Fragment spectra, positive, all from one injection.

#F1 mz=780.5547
81.070 5% (C6H9+)
86.097 19% (C5H12N+)
95.086 6% (C7H11+)
125.000 6% (C2H6O4P+)
146.982 20%
184.074 100% (C5H15NO4P+)
236.150 18% (C10H22NO5+)
389.305 12% (C25H41O3+)
392.292 4% (C20H43NO4P+)
502.407 4%
597.486 9%
693.507 5%
721.478 9% (C41H70O8P+)
780.552 30% (C44H79NO8P+ precursor)
Identity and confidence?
Probably PC 36:5, C44H78NO8P, as [M+H]+. tR 8.3 min.

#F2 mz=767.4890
81.070 12% (C6H9+)
95.086 12% (C7H11+)
105.070 12% (C8H9+)
107.086 8% (C8H11+)
119.086 19% (C9H11+)
133.101 13% (C10H13+)
195.003 12%
198.975 22%
201.074 100% (C7H14NaO5+)
236.149 40%
237.152 9%
589.395 32%
626.520 8%
767.487 51% (C47H68NaO7+ precursor)
Best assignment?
Likely formula C47H68O7 ([M+Na]+, ion C47H68NaO7+). Likely class: Prenol lipids. A better scan would help confirm this. tR 8.3 min.

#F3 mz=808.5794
86.097 20% (C5H12N+)
91.903 5%
95.086 6% (C7H11+)
125.000 8%
146.982 26% (C2H5NaO4P+)
184.074 100%
185.077 6%
252.145 6%
259.205 4%
512.393 3%
603.529 5%
625.517 14%
721.539 4%
749.512 11% (C41H75NaO8P+)
What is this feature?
Tentative composition C44H84NNaO8P+. Likely class: Glycerophospholipids. A better scan would help confirm this. tR 8.3 min.

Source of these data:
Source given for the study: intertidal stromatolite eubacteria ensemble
MS platform: Q Exactive
Preparation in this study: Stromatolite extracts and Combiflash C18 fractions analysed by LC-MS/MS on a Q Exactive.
This injection: flag: 3; material: stromatolite; setting: intertidal pool
Data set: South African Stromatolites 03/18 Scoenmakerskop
